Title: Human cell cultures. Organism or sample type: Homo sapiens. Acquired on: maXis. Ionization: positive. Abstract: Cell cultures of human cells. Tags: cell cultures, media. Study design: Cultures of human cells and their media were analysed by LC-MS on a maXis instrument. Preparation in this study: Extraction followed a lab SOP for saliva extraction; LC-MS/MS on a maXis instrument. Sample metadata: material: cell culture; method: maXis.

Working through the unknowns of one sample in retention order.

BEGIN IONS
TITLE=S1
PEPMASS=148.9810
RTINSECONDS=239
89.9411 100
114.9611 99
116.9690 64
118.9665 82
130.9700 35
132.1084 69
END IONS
Reads as inorganic or metal-containing ion. A better scan would help confirm this.

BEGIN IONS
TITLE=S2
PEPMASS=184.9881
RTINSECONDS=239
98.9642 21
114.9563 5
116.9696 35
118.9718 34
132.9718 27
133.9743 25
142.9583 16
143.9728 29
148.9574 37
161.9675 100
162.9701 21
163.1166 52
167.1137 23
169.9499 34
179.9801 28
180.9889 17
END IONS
Reads as inorganic or metal-containing ion. A better scan would help confirm this.

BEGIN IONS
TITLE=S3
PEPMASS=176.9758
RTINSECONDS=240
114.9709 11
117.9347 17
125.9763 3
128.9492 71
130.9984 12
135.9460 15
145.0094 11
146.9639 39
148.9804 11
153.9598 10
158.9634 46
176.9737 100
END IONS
Reads as inorganic or metal-containing ion.

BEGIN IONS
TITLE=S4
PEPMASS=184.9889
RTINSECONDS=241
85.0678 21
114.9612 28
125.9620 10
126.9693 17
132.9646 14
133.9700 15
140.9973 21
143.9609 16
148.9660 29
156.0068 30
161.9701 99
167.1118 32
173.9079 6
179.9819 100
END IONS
Reads as inorganic or metal-containing ion. A better scan would help confirm this.

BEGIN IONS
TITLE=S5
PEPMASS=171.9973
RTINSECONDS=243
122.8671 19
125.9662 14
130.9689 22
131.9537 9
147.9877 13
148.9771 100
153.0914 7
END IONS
Reads as inorganic or metal-containing ion. A better scan would help confirm this.

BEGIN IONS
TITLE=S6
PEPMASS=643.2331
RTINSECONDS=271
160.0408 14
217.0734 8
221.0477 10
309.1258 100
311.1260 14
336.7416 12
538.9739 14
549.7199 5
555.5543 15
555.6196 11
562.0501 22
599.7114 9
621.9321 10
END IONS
Candidate ion formulas, none certain: C23H39N4O17+, score 0.09.

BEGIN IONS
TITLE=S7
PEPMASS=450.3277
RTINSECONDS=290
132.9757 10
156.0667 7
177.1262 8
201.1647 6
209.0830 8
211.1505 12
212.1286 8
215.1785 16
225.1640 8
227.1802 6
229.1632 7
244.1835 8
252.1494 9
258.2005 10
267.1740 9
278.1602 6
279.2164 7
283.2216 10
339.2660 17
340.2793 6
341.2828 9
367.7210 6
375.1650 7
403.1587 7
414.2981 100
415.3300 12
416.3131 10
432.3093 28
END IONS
C26H44NO5+; most likely C26H43NO5 as [M+H]+. No structure assigned.
Annotated peaks: 156.0667: C7H10NO3+; 177.1262: C12H17O+; 201.1647: C15H21+; 209.0830: C11H13O4+; 211.1505: C16H19+; 212.1286: C11H18NO3+; 215.1785: C16H23+; 225.1640: C17H21+; 227.1802: C17H23+; 279.2164: C14H31O5+ (loss of C12H13N); 339.2660: C24H35O+ (loss of C2H9NO4); 341.2828: C24H37O+ (loss of C2H7NO4); 414.2981: C26H40NO3+ (loss of 2 H2O); 432.3093: C26H42NO4+ (loss of H2O)
Candidates for C26H43NO5 [M+H]+, with the chance of each: glycodeoxycholic acid, CC(CCC(=O)NCC(=O)O)C1CCC2C3CCC4CC(O)CCC4(C)C3CC(O)C12C: 30%; CC(CCC(=O)NCC(=O)O)C1CCC2C3C(O)CC4C(O)CCCC4(C)C3CCC12C: 4%; Glycohyodeoxycholic acid, CC(CCC(=O)NCC(=O)O)C1CCC2C3CC(O)C4CC(O)CCC4(C)C3CCC12C: 4%; something else: 62%

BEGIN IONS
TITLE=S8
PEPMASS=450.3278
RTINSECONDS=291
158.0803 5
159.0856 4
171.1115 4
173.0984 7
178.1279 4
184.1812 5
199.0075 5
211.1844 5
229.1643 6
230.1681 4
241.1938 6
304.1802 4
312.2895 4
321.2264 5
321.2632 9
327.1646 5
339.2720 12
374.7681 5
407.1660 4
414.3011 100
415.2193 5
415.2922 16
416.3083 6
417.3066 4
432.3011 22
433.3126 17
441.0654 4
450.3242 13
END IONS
Tentatively glycodeoxycholic acid, CC(CCC(=O)NCC(=O)O)C1CCC2C3CCC4CC(O)CCC4(C)C3CC(O)C12C (C26H43NO5, [M+H]+).
Annotated peaks: 158.0803: C7H12NO3+; 173.0984: C12H13O+; 241.1938: C18H25+; 312.2895: C19H38NO2+ (loss of C7H6O3); 321.2632: C17H37O5+ (loss of C9H7N); 339.2720: C24H35O+ (loss of C2H9NO4); 414.3011: C26H40NO3+ (loss of 2 H2O); 450.3242: C26H44NO5+ precursor
Candidates for C26H43NO5 [M+H]+, with the chance of each: glycodeoxycholic acid, CC(CCC(=O)NCC(=O)O)C1CCC2C3CCC4CC(O)CCC4(C)C3CC(O)C12C: 56%; CC(CCC(=O)NCC(=O)O)C1CCC2C3C(O)CC4C(O)CCCC4(C)C3CCC12C: 3%; something else: 41%

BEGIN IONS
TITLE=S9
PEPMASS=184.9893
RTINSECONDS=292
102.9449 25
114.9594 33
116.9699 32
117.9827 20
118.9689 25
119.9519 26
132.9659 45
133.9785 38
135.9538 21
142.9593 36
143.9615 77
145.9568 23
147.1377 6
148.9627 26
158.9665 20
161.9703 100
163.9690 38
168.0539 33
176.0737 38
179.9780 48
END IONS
Reads as inorganic or metal-containing ion. A better scan would help confirm this.

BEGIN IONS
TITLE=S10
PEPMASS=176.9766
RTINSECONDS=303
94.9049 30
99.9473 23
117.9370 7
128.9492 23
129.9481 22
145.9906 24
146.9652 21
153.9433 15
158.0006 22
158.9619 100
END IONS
Reads as inorganic or metal-containing ion. A better scan would help confirm this.

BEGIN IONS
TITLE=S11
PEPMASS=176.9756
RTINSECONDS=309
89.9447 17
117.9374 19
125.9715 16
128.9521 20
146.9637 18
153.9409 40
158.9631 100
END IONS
Reads as inorganic or metal-containing ion.

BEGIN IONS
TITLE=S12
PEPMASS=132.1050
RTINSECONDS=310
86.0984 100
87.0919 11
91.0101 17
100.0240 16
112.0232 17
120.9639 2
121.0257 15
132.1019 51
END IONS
Mass differences fit CH2O2 to 86.0984. Small ions: 86.0984 C5H12N+. Possible markers: 86.0984 (leucine or isoleucine immonium).

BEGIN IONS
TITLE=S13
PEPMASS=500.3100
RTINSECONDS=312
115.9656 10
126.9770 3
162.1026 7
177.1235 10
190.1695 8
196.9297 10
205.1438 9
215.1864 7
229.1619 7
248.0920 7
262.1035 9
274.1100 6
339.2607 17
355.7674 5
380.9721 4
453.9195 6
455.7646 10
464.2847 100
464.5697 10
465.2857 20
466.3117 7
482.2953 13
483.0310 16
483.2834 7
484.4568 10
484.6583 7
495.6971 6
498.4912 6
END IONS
[M+H]+ of C26H45NO6S; a weak lead is Taurodeoxycholic acid, CC(CCC(=O)NCCS(=O)(=O)O)C1CCC2C3CCC4CC(O)CCC4(C)C3CC(O)C12C or something close to it.
Annotated peaks: 205.1438: C10H21O4+; 248.0920: C13H14NO4+; 464.2847: C26H42NO4S+ (loss of 2 H2O); 482.2953: C26H44NO5S+ (loss of H2O); 483.2834: C26H43O6S+ (loss of NH3)
Candidates for C26H45NO6S [M+H]+, with the chance of each: Taurodeoxycholic acid, CC(CCC(=O)NCCS(=O)(=O)O)C1CCC2C3CCC4CC(O)CCC4(C)C3CC(O)C12C: 36%; Taurochenodeoxycholic acid, CC(CCC(=O)NCCS(=O)(=O)O)C1CCC2C3C(O)CC4CC(O)CCC4(C)C3CCC12C: 10%; CC(CCC(=O)NCCS(=O)(=O)O)C1CCC2C1C(C)CC1C2C(O)CC2CC(O)CCC21C: 6%; CC(CCC(=O)NCCS(=O)(=O)O)C1CCC2C3C(O)CC4CCCCC4(C)C3CC(O)C12C: 3%; something else: 45%

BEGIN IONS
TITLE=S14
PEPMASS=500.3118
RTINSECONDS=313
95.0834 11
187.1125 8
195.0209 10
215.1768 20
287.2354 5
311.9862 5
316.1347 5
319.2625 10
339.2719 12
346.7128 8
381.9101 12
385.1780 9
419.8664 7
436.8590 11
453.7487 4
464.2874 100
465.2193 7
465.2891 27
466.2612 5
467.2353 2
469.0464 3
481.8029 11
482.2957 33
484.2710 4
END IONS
[M+H]+ of C26H45NO6S; a weak lead is Taurochenodeoxycholic acid, CC(CCC(=O)NCCS(=O)(=O)O)C1CCC2C3C(O)CC4CC(O)CCC4(C)C3CCC12C or something close to it.
Annotated peaks: 187.1125: C13H15O+; 287.2354: C20H31O+; 319.2625: C21H35O2+ (loss of C5H11NO4S); 464.2874: C26H42NO4S+ (loss of 2 H2O); 466.2612: C25H40NO5S+ (loss of CH6O); 482.2957: C26H44NO5S+ (loss of H2O); 484.2710: C25H42NO6S+ (loss of CH4)
Candidates for C26H45NO6S [M+H]+, with the chance of each: Taurodeoxycholic acid, CC(CCC(=O)NCCS(=O)(=O)O)C1CCC2C3CCC4CC(O)CCC4(C)C3CC(O)C12C: 17%; Taurochenodeoxycholic acid, CC(CCC(=O)NCCS(=O)(=O)O)C1CCC2C3C(O)CC4CC(O)CCC4(C)C3CCC12C: 6%; something else: 77%

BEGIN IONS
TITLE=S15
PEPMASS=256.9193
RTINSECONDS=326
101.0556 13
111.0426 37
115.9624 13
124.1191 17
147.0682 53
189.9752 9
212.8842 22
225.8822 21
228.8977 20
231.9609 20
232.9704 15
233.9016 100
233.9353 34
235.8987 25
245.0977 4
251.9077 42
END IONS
Reads as inorganic or metal-containing ion. A better scan would help confirm this.
